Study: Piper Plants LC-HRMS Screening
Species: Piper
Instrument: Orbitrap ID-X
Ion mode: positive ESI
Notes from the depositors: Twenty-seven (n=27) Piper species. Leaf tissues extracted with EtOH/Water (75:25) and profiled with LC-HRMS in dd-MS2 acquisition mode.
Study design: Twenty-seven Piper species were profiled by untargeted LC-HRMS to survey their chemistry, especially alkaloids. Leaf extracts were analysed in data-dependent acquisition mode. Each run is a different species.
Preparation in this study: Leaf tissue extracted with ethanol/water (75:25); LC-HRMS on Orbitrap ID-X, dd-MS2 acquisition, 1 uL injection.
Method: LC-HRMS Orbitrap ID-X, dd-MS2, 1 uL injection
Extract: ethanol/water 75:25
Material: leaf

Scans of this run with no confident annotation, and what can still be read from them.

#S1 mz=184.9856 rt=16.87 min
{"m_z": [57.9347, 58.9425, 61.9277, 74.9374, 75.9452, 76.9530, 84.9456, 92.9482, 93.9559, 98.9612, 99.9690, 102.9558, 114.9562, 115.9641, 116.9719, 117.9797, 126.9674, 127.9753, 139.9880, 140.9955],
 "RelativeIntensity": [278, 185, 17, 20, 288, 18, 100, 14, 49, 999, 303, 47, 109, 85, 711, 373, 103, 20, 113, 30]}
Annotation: Reads as inorganic or metal-containing ion.

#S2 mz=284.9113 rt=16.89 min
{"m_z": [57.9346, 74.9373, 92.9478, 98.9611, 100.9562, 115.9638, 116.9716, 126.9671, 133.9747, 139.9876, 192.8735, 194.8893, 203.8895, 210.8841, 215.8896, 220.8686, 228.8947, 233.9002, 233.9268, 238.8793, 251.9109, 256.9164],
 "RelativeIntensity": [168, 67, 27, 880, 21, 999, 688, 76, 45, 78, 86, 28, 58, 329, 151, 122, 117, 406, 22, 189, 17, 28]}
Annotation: Reads as inorganic or metal-containing ion.

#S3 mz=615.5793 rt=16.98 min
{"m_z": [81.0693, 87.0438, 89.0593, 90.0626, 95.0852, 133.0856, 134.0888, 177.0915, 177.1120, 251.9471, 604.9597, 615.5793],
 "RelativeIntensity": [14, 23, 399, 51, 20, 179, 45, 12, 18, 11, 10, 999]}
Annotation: Tentatively CCCCCCCCCCCCCCCCCC(=O)NCCNC(=O)CCCCCCCCCCCCCCCCC or a related isomer (C38H76N2O2, [M+Na]+). This ion alone may not settle the call.
Assigned peaks: 87.0438 = C4H7O2+ | 95.0852 = C7H11+ | 615.5793 = precursor

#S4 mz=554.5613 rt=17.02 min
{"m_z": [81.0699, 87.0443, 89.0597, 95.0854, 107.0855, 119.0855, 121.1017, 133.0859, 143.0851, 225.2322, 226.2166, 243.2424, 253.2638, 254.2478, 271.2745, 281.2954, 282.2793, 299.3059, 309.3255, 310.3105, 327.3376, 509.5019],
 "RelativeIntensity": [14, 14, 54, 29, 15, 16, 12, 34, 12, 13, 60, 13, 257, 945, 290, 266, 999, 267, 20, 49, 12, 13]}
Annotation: Small ions: 89.0597 C4H9O2+. Ranked ion formulas (unconfirmed): C34H72N3O2+ (score 0.11, explains 97%). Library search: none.

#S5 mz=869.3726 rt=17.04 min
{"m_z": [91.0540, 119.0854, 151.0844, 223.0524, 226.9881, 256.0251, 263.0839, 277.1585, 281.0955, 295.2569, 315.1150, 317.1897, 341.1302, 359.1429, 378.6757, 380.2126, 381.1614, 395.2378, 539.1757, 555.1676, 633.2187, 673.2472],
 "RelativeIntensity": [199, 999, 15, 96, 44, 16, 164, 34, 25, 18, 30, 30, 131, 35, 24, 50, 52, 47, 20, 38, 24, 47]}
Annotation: C53H59O7P2+; most likely C53H58O7P2 as [M+H]+. No structure assigned.
Assigned peaks: 91.0540 = C7H7+ | 119.0854 = C9H11+ | 223.0524 = C11H12O3P+ | 263.0839 = C14H16O3P+ | 341.1302 = C20H22O3P+ | 381.1614 = C23H26O3P+ | 395.2378 = C29H31O+
Structure candidates for C53H58O7P2 [M+H]+, most likely first: CC(C)(c1ccccc1)c1ccc(OP2OCC3(CO2)COP(=O)(Oc2ccc(C(C)(C)c4ccccc4)cc2C(C)(C)c2ccccc2)OC3)c(C(C)(C)c2ccccc2)c1 (in silico): 0.15 | none of these: 0.85

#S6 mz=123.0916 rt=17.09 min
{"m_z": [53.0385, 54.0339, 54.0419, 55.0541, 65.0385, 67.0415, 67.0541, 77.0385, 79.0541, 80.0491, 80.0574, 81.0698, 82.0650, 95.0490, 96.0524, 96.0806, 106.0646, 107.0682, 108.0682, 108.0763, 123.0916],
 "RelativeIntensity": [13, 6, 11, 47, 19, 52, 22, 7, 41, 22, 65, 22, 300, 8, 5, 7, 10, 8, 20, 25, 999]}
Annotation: Ranked ion formulas (unconfirmed): C7H11N2+ (score 0.82, explains 76%). The first would be C7H10N2 as [M+H]+. Assuming C7H11N2+: fragments: 82.0650 C5H8N+, 81.0698 C6H9+, 80.0491 C5H6N+, 79.0541 C6H7+, 67.0541 C5H7+, 65.0385 C5H5+, 55.0541 C4H7+, 53.0385 C4H5+. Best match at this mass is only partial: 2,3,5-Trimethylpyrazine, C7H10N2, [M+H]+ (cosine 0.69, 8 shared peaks).

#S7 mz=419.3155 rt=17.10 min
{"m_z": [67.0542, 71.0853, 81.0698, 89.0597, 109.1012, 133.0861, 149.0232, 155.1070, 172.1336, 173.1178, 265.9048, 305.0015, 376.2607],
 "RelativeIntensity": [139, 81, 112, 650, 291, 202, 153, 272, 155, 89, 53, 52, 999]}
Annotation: C26H43O4+; most likely C26H42O4 as [M+H]+. No structure assigned.
Assigned peaks: 67.0542 = C5H7+ | 71.0853 = C5H11+ | 81.0698 = C6H9+ | 109.1012 = C8H13+ | 149.0232 = C8H5O3+ | 155.1070 = C9H15O2+ | 173.1178 = C9H17O3+ | 376.2607 = C23H36O4+•

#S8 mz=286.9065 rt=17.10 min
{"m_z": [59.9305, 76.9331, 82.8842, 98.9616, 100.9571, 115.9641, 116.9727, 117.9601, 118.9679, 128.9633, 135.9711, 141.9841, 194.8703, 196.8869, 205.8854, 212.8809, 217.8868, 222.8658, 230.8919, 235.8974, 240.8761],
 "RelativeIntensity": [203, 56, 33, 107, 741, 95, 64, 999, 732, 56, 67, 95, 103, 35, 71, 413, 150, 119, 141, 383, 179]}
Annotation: Reads as inorganic or metal-containing ion.
